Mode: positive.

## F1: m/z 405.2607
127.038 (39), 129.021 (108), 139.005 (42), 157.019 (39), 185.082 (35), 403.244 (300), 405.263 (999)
Ion formula probably C22H38NaO5+. This ion alone may not settle the call. Retention time: 441 s.

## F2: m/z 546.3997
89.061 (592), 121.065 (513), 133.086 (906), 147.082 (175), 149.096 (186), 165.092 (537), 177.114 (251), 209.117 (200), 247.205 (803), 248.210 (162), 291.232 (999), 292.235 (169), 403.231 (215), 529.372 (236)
Ion formula probably C29H56NO8+. A better scan would help confirm this. (p = 0.75). Retention time: 422 s.
Structure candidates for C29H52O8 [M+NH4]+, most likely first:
CCCCCCCCCc1ccc(OCCOCCOCCOCCOCCOCCOCCO)cc1: 23%
something else: 77%

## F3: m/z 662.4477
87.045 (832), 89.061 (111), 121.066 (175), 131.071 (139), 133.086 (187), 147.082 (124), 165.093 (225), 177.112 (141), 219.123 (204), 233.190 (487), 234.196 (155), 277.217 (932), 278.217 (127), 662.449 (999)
Main product ions: 277.217 C18H29O2+, 233.190 C16H25O+, 219.123 C10H19O5+, 87.045 C4H7O2+. [M+NH4]+ of C34H60O11; a weak lead is CCCCCCCCc1ccc(OCCOCCOCCOCCOCCOCCOCCOCCOCCOC(C)=O)cc1 or something close to it. (p = 0.52). Retention time: 428 s.
Structure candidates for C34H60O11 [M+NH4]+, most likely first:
CCCCCCCCc1ccc(OCCOCCOCCOCCOCCOCCOCCOCCOCCOC(C)=O)cc1: 22%
CC(=O)OCCOCCOCCOCCOCCOCCOCCOCCOCCOc1ccc(C(C)(C)CC(C)(C)C)cc1 (in silico): 6%
something else: 72%

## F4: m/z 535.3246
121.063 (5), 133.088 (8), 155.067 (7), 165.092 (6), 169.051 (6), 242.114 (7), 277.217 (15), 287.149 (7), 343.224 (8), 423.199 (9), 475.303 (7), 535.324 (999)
Ion formula probably C28H48NaO8+. A better scan would help confirm this. (p = 0.82). Retention time: 433 s.

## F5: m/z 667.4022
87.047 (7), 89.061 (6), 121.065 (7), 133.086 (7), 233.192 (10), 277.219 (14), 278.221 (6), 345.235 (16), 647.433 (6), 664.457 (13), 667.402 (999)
The ion is C34H60NaO11+. This ion alone may not settle the call. Retention time: 428 s.

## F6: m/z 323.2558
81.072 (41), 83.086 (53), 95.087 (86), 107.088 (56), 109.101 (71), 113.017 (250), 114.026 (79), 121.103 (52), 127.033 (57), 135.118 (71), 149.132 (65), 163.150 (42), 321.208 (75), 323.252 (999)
Low-mass fragments fit 109.101 C8H13+, 95.087 C7H11+, 83.086 C6H11+. Retention time: 423 s.

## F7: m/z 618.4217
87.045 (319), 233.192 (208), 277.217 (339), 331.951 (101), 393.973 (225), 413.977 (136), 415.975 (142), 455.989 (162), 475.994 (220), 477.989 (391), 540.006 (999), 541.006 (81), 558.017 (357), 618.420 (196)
Fragments: 277.217 C18H29O2+, 233.192 C16H25O+, 87.045 C4H7O2+. The ion is C32H60NO10+. Much of the strong signal is not assigned to this ion. Retention time: 429 s.

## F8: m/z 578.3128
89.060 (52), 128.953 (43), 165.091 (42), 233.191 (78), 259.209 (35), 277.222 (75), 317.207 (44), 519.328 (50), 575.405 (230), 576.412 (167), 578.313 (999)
Ion formula probably C29H49NNaO7S+. This ion alone may not settle the call. Retention time: 445 s.

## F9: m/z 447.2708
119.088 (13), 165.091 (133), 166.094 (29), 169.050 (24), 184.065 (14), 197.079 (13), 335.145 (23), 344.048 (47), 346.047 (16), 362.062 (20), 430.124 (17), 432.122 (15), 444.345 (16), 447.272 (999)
Ion formula probably C24H40NaO6+. A better scan would help confirm this. Retention time: 436 s.

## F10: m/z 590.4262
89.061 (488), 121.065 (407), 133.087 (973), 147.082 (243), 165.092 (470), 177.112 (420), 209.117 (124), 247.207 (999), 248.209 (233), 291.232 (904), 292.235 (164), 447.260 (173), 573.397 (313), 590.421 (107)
Fragment formulas: 247.207 C17H27O+, 165.092 C10H13O2+, 147.082 C10H11O+, 121.065 C8H9O+. [M+NH4]+ of C31H56O9; a weak lead is CCCCCCCCCc1ccc(OCCOCCOCCOCCOCCOCCOCCOCCO)cc1 or something close to it. Likely class: Phenol ethers. (p = 0.52). Retention time: 421 s.
Structure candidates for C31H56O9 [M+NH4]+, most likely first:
CCCCCCCCCc1ccc(OCCOCCOCCOCCOCCOCCOCCOCCO)cc1: 30%
CCCCCCC(C)(C)c1ccc(OCCOCCOCCOCCOCCOCCOCCOCCO)cc1: 20%
something else: 50%

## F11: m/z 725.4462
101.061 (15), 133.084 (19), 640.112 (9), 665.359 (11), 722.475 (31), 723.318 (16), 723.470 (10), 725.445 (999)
The ion is C37H66NaO12+. This ion alone may not settle the call. Retention time: 443 s.

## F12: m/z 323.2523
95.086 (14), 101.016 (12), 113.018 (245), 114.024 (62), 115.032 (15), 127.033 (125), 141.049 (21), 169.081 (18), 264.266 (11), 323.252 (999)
Low-mass fragments fit 95.086 C7H11+. Formula candidates: C19H35N2S+ (60% of fragment height). Retention time: 417 s.

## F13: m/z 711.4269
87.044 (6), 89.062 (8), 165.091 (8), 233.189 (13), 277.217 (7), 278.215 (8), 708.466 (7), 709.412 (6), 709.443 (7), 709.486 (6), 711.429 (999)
Ion formula probably C36H64NaO12+. This ion alone may not settle the call. Retention time: 426 s.

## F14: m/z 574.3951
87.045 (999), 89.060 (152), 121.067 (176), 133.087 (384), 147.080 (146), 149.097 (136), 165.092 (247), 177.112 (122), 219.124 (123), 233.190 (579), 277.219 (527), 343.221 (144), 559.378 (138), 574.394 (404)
Tentatively CCCCCCCCc1ccc(OCCOCCOCCOCCOCCOCCOCCOC(C)=O)cc1 (C30H52O9, [M+NH4]+). A better scan would help confirm this. (p = 0.51). Retention time: 432 s.
Structure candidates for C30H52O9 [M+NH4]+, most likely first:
CCCCCCCCc1ccc(OCCOCCOCCOCCOCCOCCOCCOC(C)=O)cc1: 51%
something else: 49%

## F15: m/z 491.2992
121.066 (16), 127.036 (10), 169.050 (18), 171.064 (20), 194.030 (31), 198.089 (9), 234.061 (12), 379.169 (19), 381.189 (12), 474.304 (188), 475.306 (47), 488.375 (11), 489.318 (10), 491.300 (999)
Ion formula probably C26H44NaO7+. A better scan would help confirm this. Retention time: 436 s.

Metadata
Organism: Homo sapiens
Instrument: maXis
Preparation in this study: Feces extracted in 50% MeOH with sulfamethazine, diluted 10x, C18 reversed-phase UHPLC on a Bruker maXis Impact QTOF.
This injection: treatment: with buffer; extract: 50% methanol; clinical group: HIV infection with opioid and methamphetamine addiction; material: feces; method: C18 RP-UHPLC, Bruker maXis Impact
Dataset: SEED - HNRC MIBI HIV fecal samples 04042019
